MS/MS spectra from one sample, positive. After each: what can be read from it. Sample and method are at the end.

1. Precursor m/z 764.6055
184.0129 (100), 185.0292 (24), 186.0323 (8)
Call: Ion formula probably C42H85NO8P+. The selected precursor is its M+2 isotope peak. (p = 0.52). Retention time: 21.8 min.

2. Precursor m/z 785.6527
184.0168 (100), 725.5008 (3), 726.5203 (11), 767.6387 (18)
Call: Ion formula probably C45H90N2O6P+. Retention time: 22.0 min.

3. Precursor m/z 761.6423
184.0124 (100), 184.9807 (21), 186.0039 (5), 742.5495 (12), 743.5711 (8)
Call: Tentatively the lipid SM 38:1;O2 (C43H87N2O6P, [M+H]+). The selected precursor is its M+2 isotope peak. (p = 0.61). Retention time: 22.0 min.

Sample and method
Organism or sample type: Homo sapiens
Mass spectrometer: LTQ Velos ETD
Method: lipidomics LC-MS/MS positive mode
Clinical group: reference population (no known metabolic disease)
Material: cerebrospinal fluid
Title: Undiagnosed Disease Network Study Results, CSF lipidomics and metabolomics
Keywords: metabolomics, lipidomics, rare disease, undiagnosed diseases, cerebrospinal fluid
